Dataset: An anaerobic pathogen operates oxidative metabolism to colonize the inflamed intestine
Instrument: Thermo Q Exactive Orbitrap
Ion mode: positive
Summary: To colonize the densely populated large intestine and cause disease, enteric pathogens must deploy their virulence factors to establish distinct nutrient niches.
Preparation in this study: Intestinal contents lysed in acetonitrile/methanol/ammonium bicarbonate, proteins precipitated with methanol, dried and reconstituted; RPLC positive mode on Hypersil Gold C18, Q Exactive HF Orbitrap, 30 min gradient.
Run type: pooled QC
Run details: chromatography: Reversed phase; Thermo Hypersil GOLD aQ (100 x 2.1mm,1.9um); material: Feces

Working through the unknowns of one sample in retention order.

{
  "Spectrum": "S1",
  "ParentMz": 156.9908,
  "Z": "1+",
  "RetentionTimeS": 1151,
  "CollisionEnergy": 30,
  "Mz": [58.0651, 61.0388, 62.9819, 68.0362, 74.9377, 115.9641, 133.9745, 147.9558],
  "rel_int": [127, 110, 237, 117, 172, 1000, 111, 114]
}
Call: Likely inorganic or metal-containing ion. Estimated probability 0.80.

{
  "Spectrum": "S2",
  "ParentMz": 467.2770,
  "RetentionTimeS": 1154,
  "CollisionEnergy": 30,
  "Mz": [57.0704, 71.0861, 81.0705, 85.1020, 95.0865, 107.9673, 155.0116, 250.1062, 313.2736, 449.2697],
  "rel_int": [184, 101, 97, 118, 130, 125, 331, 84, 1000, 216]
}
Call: Tentative composition C22H44O8P+. Estimated probability 0.68.
Peak formulas, by exact mass: 313.2736 = C19H37O3+ | 95.0865 = C7H11+ | 85.1020 = C6H13+ | 81.0705 = C6H9+ | 71.0861 = C5H11+ | 57.0704 = C4H9+

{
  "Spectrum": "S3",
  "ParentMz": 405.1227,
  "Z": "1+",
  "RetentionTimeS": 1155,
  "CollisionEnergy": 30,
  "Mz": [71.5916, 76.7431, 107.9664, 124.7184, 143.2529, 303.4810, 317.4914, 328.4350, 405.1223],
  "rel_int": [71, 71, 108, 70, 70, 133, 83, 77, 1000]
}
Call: Ion formula C22H23NaO4P+; adduct and structure open. Another ion of the same compound would help confirm this.

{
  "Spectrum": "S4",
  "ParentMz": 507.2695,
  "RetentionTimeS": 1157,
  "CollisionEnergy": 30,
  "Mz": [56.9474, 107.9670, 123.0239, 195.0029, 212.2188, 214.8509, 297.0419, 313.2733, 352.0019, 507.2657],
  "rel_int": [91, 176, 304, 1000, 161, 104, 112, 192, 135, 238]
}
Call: Likely the lipid LPG 16:0 (C22H45O9P, [M+Na]+). A better scan would help confirm this. Estimated probability 0.83.
Peak formulas, by exact mass: 507.2657 = precursor | 313.2733 = C19H37O3+ | 195.0029 = C3H9NaO6P+

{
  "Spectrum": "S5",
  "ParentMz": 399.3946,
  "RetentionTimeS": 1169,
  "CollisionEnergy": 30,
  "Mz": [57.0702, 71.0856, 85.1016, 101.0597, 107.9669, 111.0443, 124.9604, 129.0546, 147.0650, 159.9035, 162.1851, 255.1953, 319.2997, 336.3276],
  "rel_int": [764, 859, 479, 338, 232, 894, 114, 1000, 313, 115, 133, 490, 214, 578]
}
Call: Fragments with one fitting formula: 129.0546 C6H9O3+, 111.0443 C6H7O2+, 101.0597 C5H9O2+, 85.1016 C6H13+, 71.0856 C5H11+, 57.0702 C4H9+. The spectrum may be mixed.

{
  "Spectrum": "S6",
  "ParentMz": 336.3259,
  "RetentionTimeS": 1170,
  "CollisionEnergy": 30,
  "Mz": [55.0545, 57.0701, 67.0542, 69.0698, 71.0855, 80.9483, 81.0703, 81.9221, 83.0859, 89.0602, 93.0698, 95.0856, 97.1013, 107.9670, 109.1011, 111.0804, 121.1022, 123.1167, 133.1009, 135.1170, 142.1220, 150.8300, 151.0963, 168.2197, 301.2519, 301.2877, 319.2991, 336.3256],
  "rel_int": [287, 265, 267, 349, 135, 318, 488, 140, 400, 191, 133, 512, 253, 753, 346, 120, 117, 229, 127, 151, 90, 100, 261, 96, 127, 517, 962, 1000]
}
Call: Tentative composition C22H42NO+. Estimated probability 0.85.
Peak formulas, by exact mass: 336.3256 = precursor | 319.2991 = C22H39O+ | 142.1220 = C8H16NO+ | 135.1170 = C10H15+ | 133.1009 = C10H13+ | 123.1167 = C9H15+ | 121.1022 = C9H13+ | 111.0804 = C7H11O+ | 109.1011 = C8H13+ | 97.1013 = C7H13+ | 95.0856 = C7H11+ | 93.0698 = C7H9+ | 83.0859 = C6H11+ | 81.0703 = C6H9+ | 71.0855 = C5H11+ | 69.0698 = C5H9+ | 67.0542 = C5H7+ | 57.0701 = C4H9+ | 55.0545 = C4H7+

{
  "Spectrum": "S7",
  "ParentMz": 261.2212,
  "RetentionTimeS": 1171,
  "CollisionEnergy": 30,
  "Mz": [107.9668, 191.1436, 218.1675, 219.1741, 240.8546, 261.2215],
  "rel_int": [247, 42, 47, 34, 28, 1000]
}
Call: Ion formula C18H29O+; adduct and structure open. May be an in-source fragment.

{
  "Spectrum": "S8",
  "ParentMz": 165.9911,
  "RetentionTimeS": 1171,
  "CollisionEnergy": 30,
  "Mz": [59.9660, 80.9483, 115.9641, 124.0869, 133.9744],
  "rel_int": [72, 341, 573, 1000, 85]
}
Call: Likely inorganic or metal-containing ion. Estimated probability 0.80.

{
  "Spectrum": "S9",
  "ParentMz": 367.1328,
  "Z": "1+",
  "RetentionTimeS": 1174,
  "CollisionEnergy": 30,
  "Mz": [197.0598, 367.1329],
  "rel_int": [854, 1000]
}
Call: Tentative composition C25H19O3+. Likely class: Benzene and substituted derivatives. Estimated probability 0.54.
Chance of each structure for C25H18O3 [M+H]+: bis(4-phenoxyphenyl)methanone, O=C(c1ccc(Oc2ccccc2)cc1)c1ccc(Oc2ccccc2)cc1 0.22 | something else 0.78
Peak formulas, by exact mass: 367.1329 = precursor | 197.0598 = C13H9O2+

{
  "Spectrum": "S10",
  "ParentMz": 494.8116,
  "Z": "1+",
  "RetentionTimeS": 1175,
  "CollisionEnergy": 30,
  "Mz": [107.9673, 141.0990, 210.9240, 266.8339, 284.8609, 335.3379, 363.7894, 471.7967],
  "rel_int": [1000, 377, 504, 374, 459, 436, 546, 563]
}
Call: Likely inorganic or metal-containing ion. Estimated probability 0.65.

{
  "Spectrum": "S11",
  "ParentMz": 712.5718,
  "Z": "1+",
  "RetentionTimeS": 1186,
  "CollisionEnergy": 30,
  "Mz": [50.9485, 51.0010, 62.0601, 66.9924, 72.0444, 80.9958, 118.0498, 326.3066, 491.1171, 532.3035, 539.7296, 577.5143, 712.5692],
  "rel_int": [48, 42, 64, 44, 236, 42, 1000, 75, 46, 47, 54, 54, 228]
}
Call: Candidate ion formulas, none certain: C41H78NO8+ (score 0.82, explains 54%). The first would be C41H77NO8 as [M+H]+. Under C41H78NO8+: fragment formulas: 326.3066 C20H40NO2+, 118.0498 C4H8NO3+, 72.0444 C3H6NO+, 62.0601 C2H8NO+.

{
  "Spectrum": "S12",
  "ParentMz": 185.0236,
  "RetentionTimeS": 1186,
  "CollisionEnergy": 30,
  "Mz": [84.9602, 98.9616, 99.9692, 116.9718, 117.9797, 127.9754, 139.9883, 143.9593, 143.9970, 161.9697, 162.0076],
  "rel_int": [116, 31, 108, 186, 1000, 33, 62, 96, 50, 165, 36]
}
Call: Likely inorganic or metal-containing ion. A better scan would help confirm this. Estimated probability 0.78. The spectrum may be mixed.

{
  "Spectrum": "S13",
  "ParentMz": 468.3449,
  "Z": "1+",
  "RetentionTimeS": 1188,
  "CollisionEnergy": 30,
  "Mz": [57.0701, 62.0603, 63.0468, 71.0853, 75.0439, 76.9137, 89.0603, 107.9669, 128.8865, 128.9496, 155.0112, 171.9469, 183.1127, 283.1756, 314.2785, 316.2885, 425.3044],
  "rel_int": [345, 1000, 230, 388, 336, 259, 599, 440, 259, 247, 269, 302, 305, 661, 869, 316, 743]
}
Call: Tentative composition C23H51NO6P+. Estimated probability 0.67.
Peak formulas, by exact mass: 425.3044 = C21H46O6P+ | 155.0112 = C3H8O5P+ | 75.0439 = C3H7O2+ | 71.0853 = C5H11+ | 62.0603 = C2H8NO+ | 57.0701 = C4H9+

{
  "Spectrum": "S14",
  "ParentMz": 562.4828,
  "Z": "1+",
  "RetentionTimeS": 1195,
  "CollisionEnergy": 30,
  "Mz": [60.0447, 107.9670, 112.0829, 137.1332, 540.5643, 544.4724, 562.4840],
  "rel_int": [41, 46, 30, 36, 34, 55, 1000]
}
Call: Tentative composition C35H64NO4+. Estimated probability 0.74.
Chance of each structure for C35H63NO4 [M+H]+: 35-aminobacteriohopane-31,32,33,34-tetrol, CC(CC(O)C(O)C(O)C(O)CN)C1CCC2(C)C1CCC1(C)C2CCC2C3(C)CCCC(C)(C)C3CCC21C 0.46 | something else 0.54
Peak formulas, by exact mass: 562.4840 = precursor | 544.4724 = C35H62NO3+ | 137.1332 = C10H17+ | 60.0447 = C2H6NO+

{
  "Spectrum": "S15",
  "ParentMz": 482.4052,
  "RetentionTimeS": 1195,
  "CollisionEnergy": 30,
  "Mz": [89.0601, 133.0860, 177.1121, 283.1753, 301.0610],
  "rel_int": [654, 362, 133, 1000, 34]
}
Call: Ion C25H56NO7+, likely [M+NH4]+ of C25H52O7; structure open. Estimated probability 0.81.
Chance of each structure for C25H52O7 [M+NH4]+: CCCCCCCCCCCCCOCCOCCOCCOCCOCCOCCO 0.13 | CCCCCCCCCCCC(C)OCCOCCOCCOCCOCCOCCO (in silico) 0.07 | something else 0.80
Peak formulas, by exact mass: 283.1753 = C12H27O7+
